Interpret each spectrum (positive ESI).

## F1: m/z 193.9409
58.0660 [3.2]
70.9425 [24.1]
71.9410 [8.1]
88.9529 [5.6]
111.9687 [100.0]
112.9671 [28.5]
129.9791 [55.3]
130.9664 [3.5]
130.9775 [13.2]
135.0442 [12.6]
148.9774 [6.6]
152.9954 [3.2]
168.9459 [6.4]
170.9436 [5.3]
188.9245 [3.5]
Likely inorganic or metal-containing ion. Retention time: 366 s.

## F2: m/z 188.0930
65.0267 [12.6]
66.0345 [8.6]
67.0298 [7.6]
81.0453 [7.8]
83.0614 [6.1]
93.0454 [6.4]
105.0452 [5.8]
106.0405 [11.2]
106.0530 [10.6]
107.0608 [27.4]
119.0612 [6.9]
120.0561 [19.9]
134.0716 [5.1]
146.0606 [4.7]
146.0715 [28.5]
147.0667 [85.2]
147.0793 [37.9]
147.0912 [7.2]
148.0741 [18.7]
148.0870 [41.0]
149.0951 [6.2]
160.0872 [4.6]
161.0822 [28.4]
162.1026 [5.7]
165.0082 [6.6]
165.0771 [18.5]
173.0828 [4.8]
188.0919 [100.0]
Mass differences fit HCN to 161.0822. Ranked ion formulas (unconfirmed): C9H10N5+ (74% of fragment height). Assuming C9H10N5+: main product ions: 161.0822 C8H9N4+, 148.0870 C8H10N3+, 147.0667 C7H7N4+, 146.0715 C8H8N3+, 134.0716 C7H8N3+, 120.0561 C6H6N3+, 119.0612 C7H7N2+, 107.0608 C6H7N2+, 106.0405 C5H4N3+, 105.0452 C6H5N2+, 93.0454 C5H5N2+, 83.0614 C4H7N2+, 81.0453 C4H5N2+, 67.0298 C3H3N2+, 66.0345 C4H4N+. Retention time: 238 s.

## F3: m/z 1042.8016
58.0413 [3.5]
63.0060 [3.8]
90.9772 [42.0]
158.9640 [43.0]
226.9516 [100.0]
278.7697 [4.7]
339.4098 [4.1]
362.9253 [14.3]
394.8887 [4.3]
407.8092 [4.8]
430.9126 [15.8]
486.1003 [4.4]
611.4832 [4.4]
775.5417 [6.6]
Likely salt cluster ion: C15H11O26F6Na14+. Retention time: 351 s.

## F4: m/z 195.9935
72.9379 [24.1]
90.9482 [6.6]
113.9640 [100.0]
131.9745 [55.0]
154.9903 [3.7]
Likely inorganic or metal-containing ion. Retention time: 358 s.

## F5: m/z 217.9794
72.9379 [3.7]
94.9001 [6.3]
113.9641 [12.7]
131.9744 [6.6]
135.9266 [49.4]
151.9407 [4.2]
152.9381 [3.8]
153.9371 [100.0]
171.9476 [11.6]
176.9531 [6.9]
Likely inorganic or metal-containing ion. Retention time: 358 s.

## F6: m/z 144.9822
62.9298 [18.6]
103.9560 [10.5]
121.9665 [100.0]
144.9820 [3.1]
Likely inorganic or metal-containing ion. Retention time: 308 s.

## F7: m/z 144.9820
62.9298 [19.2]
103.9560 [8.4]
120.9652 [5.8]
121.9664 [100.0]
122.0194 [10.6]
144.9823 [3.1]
Likely inorganic or metal-containing ion. Retention time: 369 s.

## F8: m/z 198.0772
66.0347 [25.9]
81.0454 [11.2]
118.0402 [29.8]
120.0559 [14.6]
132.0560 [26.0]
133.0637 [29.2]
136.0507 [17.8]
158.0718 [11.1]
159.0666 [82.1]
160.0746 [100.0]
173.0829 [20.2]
Mass differences fit C5H8O4 to 66.0347. Small ions: 132.0560 C7H6N3+, 120.0559 C6H6N3+, 118.0402 C6H4N3+, 81.0454 C4H5N2+, 66.0347 C4H4N+. Retention time: 283 s.

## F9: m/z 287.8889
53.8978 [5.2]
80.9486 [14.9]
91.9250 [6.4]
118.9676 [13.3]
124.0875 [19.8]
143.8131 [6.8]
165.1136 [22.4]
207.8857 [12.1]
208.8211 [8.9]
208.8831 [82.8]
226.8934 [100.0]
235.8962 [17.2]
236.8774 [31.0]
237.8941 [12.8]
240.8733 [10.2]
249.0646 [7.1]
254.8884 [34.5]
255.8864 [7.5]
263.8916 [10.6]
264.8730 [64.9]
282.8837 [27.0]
Likely inorganic or metal-containing ion. Retention time: 360 s.

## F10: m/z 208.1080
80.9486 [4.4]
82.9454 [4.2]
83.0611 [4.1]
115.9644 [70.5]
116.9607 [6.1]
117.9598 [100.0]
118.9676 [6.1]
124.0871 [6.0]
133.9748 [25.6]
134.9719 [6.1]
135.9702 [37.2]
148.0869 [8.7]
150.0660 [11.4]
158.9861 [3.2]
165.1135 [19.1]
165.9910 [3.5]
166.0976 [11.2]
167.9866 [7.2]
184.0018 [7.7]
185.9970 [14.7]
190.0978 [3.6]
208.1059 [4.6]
Best ion formula, uncertain: C10H14N3O2+. Another ion of the same compound would help confirm this. Much of the strong signal is not assigned to this ion. Retention time: 355 s.

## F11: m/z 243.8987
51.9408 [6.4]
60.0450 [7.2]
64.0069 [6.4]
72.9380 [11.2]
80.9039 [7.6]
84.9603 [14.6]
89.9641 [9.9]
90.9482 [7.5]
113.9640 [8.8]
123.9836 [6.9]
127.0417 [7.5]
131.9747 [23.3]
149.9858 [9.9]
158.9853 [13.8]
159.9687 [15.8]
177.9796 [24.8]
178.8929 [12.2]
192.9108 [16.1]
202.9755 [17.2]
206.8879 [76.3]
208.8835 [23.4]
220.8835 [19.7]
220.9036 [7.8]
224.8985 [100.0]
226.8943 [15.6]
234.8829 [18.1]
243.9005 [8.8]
Likely inorganic or metal-containing ion. Retention time: 374 s.

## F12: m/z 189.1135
66.0266 [5.4]
67.0297 [8.0] C3H3N2+
78.1030 [5.3]
80.0501 [6.9] C5H6N+
84.0452 [6.7]
87.9775 [38.5]
104.0089 [54.3]
105.0040 [7.3]
107.0608 [39.3] C6H7N2+ loss of C4H6N2
122.0715 [12.8] C6H8N3+ loss of C4H5N
125.0708 [7.7]
147.0673 [30.7] C7H7N4+ loss of C3H6
147.0776 [10.1]
148.0869 [50.6] C8H10N3+ loss of C2H3N
149.0821 [32.4] C7H9N4+ loss of C3H4
150.0901 [10.3]
161.0825 [11.7] C8H9N4+ loss of C2H4
172.0867 [6.7]
173.0825 [9.9] C9H9N4+ loss of CH4
173.1066 [7.6]
187.0984 [10.9]
189.1136 [100.0] C10H13N4+ precursor
Composition C10H13N4+; not identified further. Retention time: 341 s.

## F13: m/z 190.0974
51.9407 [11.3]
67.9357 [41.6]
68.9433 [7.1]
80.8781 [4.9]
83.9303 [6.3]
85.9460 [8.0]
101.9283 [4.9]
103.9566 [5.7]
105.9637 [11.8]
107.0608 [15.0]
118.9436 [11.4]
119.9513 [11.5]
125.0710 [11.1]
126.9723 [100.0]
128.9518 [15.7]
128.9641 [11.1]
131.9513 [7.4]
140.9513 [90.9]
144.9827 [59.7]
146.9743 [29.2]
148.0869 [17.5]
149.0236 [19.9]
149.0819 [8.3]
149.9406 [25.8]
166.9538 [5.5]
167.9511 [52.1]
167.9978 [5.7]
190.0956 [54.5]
Mass differences fit C2H2O to 148.0869. Small ions: 107.0608 C6H7N2+. Retention time: 365 s.

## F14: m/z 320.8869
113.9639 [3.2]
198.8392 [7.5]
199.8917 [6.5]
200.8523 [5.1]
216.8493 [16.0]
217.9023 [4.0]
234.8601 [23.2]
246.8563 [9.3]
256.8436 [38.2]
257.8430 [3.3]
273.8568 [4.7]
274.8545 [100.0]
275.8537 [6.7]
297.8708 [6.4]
Likely inorganic or metal-containing ion. Retention time: 360 s.

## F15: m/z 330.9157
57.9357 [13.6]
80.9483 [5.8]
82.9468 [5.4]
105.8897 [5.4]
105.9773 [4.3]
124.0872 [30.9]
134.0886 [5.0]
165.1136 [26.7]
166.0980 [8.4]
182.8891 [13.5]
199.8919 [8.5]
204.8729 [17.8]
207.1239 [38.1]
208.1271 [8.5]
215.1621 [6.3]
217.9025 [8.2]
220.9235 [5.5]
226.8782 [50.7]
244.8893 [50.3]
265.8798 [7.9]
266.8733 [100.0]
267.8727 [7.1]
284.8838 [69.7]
Likely inorganic or metal-containing ion. Retention time: 359 s.

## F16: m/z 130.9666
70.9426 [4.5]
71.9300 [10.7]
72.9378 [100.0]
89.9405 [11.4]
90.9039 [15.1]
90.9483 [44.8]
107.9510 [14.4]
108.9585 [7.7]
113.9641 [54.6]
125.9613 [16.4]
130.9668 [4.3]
Likely inorganic or metal-containing ion. Retention time: 424 s.

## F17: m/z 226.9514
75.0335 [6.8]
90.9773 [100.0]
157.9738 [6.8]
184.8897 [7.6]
Likely inorganic or metal-containing ion. Retention time: 356 s.

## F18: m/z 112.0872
54.0346 [6.1] C3H4N+ loss of C2H6N2
56.0501 [3.8] C3H6N+ loss of C2H4N2
58.0659 [4.3] C3H8N+ loss of C2H2N2
59.0612 [22.2] C2H7N2+ loss of C3H3N
62.0088 [2.5]
68.0503 [8.1] C4H6N+ loss of CH4N2
69.0454 [11.6] C3H5N2+ loss of C2H5N
70.0294 [30.3]
70.0407 [24.3]
70.0659 [68.6] C4H8N+ loss of CH2N2
71.0498 [5.2]
71.0611 [13.3] C3H7N2+ loss of C2H3N
72.0816 [4.4] C4H10N+ loss of CN2
82.0658 [2.3]
83.0610 [19.6] C4H7N2+ loss of CH3N
84.0450 [4.4]
84.0562 [11.8] C3H6N3+ loss of C2H4
84.0812 [5.0]
85.0766 [5.0] C4H9N2+ loss of HCN
88.0047 [6.7]
89.0025 [4.4]
94.0660 [5.1]
95.0608 [12.5] C5H7N2+ loss of NH3
97.0100 [5.9]
98.0076 [5.1]
112.0873 [100.0] C5H10N3+ precursor
Likely formula C5H9N3 ([M+H]+, ion C5H10N3+). Retention time: 346 s.

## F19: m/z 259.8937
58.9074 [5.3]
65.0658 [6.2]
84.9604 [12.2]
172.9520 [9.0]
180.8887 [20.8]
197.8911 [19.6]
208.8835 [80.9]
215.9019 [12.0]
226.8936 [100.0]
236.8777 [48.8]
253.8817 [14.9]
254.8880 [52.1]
Likely inorganic or metal-containing ion. Retention time: 374 s.

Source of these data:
Acquired on: Q Exactive
Study design: Serum from mice infected with lymphocytic choriomeningitis virus (LCMV) was profiled by untargeted LC-MS/MS. Runs include infected serum samples plus blanks, washes and standard mixes.
Method: C18 RP UHPLC, Q Exactive, positive mode
Run type: blank
Data set: Lab Serum Samples 11122019
